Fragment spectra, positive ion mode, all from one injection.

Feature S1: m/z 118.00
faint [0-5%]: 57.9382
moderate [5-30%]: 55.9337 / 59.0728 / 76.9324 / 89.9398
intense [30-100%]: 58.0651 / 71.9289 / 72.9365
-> Likely inorganic or metal-containing ion. RT = 465 s

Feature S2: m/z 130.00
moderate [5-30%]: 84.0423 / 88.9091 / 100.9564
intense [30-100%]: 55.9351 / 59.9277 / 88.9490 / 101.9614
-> Likely inorganic or metal-containing ion. RT = 465 s

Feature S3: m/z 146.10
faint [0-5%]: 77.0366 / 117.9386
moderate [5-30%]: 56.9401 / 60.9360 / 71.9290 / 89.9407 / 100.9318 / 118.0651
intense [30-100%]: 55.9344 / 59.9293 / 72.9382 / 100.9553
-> Likely inorganic or metal-containing ion. RT = 467 s

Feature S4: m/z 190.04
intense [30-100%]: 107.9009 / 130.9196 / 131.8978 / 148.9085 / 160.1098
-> Likely inorganic or metal-containing ion. A better scan would help confirm this. RT = 467 s

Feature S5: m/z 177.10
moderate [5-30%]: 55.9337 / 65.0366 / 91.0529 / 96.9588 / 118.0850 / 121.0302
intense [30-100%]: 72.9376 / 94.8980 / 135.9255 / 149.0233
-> Likely inorganic or metal-containing ion. A better scan would help confirm this. RT = 468 s

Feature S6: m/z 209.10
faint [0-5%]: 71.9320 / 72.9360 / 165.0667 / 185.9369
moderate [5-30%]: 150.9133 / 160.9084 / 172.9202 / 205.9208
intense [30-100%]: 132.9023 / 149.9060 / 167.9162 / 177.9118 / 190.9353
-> Likely inorganic or metal-containing ion. RT = 466 s

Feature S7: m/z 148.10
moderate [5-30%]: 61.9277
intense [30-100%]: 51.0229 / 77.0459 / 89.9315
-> Likely inorganic or metal-containing ion. A better scan would help confirm this. RT = 467 s

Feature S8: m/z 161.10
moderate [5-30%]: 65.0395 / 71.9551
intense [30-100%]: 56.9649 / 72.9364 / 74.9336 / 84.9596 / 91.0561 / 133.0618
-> Likely inorganic or metal-containing ion. A better scan would help confirm this. RT = 465 s

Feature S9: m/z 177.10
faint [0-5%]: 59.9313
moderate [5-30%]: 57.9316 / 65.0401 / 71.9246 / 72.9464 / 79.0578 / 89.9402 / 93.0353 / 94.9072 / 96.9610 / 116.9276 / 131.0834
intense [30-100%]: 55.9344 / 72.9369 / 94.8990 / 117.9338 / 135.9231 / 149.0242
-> Likely inorganic or metal-containing ion. A better scan would help confirm this. The spectrum may be mixed. RT = 465 s

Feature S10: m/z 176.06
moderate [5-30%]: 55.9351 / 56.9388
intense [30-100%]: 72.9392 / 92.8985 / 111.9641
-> Likely inorganic or metal-containing ion. A better scan would help confirm this. RT = 467 s

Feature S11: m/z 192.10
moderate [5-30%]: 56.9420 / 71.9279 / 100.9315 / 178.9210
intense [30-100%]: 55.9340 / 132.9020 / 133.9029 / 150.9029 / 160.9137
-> Likely inorganic or metal-containing ion. A better scan would help confirm this. RT = 467 s

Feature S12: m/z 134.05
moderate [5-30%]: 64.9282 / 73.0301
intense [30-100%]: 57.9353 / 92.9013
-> Likely inorganic or metal-containing ion. A better scan would help confirm this. RT = 467 s

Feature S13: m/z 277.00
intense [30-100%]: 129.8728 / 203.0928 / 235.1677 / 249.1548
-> Likely inorganic or metal-containing ion. A better scan would help confirm this. RT = 465 s

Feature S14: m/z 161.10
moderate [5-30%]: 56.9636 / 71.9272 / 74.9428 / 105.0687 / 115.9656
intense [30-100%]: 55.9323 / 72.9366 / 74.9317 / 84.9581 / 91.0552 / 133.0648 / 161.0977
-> Likely inorganic or metal-containing ion. A better scan would help confirm this. RT = 468 s

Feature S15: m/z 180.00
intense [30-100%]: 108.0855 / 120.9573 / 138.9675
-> Likely inorganic or metal-containing ion. A better scan would help confirm this. RT = 466 s

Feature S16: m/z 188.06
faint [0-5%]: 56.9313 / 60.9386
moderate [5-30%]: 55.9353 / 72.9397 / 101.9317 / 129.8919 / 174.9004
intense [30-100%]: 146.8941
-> Likely inorganic or metal-containing ion. RT = 467 s

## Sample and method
Mass spectrometer: ABI Sciex 5600 TripleTOF
This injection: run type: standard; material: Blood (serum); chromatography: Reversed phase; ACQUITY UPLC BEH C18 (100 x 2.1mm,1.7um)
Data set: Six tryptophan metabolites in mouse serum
